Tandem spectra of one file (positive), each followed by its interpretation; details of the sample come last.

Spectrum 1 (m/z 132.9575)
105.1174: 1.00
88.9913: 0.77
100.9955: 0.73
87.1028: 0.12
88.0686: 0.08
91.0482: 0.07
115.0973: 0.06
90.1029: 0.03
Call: Likely inorganic or metal-containing ion. A better scan would help confirm this. Eluted at 10.5 min.

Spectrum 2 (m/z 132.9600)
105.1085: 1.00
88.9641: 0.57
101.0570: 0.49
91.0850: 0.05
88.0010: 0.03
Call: Likely inorganic or metal-containing ion. A better scan would help confirm this. Eluted at 11.0 min.

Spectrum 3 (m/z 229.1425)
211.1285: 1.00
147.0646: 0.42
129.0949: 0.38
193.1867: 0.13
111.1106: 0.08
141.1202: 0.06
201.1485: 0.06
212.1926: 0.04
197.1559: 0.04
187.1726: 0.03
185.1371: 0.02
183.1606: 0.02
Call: Best ion formula, uncertain: C12H21O4+. A better scan would help confirm this. Eluted at 10.5 min.

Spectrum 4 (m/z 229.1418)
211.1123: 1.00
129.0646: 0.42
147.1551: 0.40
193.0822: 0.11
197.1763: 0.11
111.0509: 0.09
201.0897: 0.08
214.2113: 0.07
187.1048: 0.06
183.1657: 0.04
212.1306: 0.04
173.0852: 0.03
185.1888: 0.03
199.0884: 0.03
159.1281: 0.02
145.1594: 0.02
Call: Best ion formula, uncertain: C12H21O4+. A better scan would help confirm this. Some main peaks are unassigned, so the spectrum may be mixed. Eluted at 10.9 min.

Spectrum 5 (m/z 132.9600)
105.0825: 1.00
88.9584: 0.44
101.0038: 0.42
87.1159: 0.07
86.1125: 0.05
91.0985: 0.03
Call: Likely inorganic or metal-containing ion. A better scan would help confirm this. Eluted at 11.0 min.

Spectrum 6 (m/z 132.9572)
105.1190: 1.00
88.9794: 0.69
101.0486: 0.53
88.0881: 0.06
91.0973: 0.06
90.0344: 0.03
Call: Likely inorganic or metal-containing ion. A better scan would help confirm this. Eluted at 10.8 min.

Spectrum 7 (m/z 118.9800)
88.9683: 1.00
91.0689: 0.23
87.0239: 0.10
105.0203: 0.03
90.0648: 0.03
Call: Likely inorganic or metal-containing ion. A better scan would help confirm this. Eluted at 11.1 min.

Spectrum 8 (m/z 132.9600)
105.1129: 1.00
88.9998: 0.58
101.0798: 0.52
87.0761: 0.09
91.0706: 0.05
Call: Likely inorganic or metal-containing ion. A better scan would help confirm this. Eluted at 10.9 min.

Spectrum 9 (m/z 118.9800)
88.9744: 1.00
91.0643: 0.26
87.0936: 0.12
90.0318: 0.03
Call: Likely inorganic or metal-containing ion. A better scan would help confirm this. Eluted at 10.5 min.

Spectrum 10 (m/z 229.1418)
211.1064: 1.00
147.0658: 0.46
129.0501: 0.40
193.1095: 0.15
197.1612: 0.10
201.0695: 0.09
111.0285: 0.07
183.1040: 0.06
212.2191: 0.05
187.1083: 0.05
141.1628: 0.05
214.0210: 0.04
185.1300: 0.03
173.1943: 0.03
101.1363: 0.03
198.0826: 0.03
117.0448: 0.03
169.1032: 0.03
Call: Best ion formula, uncertain: C12H21O4+. A better scan would help confirm this. Some main peaks are unassigned, so the spectrum may be mixed. Eluted at 10.9 min.

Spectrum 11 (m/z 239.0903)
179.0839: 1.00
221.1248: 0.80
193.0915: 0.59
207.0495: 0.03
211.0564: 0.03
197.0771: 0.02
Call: Best ion formula, uncertain: C12H15O5+. A better scan would help confirm this. Some main peaks are unassigned, so the spectrum may be mixed. Eluted at 10.4 min.

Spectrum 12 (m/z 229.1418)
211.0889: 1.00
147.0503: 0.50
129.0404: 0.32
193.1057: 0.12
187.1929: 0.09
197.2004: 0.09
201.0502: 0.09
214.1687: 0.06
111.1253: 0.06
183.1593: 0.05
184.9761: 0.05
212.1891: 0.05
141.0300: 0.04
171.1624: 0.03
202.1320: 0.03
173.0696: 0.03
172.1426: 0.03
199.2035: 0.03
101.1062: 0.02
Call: Best ion formula, uncertain: C12H21O4+. A better scan would help confirm this. Some main peaks are unassigned, so the spectrum may be mixed. Eluted at 10.9 min.

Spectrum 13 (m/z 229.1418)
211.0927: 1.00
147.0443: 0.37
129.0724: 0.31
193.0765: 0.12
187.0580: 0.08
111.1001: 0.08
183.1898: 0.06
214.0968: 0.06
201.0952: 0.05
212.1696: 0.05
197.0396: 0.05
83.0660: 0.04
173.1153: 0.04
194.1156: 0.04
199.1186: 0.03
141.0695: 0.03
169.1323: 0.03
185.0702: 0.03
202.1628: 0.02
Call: Best ion formula, uncertain: C12H21O4+. A better scan would help confirm this. Some main peaks are unassigned, so the spectrum may be mixed. Eluted at 11.0 min.

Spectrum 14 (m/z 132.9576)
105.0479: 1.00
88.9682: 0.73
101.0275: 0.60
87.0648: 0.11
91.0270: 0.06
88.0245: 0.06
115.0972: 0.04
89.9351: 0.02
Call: Likely inorganic or metal-containing ion. A better scan would help confirm this. Eluted at 10.4 min.

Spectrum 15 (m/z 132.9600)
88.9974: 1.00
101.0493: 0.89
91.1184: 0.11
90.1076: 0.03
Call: Likely inorganic or metal-containing ion. A better scan would help confirm this. Eluted at 11.1 min.

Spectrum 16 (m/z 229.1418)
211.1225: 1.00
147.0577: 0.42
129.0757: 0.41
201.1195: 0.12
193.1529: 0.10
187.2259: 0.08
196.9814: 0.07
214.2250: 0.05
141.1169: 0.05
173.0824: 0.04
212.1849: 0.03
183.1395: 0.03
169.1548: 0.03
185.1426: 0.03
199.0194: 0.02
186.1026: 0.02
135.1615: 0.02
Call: The ion is C12H21O4+. A better scan would help confirm this. Some main peaks are unassigned, so the spectrum may be mixed. Eluted at 10.9 min.

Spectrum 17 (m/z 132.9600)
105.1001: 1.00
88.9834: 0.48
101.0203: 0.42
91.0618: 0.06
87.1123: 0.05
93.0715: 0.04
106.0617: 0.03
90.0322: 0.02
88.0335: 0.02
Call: Likely inorganic or metal-containing ion. A better scan would help confirm this. Eluted at 10.9 min.

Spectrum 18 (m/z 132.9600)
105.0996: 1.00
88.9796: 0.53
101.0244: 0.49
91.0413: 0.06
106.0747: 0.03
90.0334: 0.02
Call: Likely inorganic or metal-containing ion. A better scan would help confirm this. Eluted at 10.9 min.

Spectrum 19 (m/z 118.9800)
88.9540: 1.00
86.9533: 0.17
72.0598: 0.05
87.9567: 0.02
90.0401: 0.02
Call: Likely inorganic or metal-containing ion. Eluted at 10.4 min.

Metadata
Species: Homo sapiens
MS platform: LTQ Orbitrap Velos (Thermo Scientific)
Study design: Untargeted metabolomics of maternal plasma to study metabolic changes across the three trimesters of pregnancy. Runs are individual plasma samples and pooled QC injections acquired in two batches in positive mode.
Run details: material: maternal plasma
Project: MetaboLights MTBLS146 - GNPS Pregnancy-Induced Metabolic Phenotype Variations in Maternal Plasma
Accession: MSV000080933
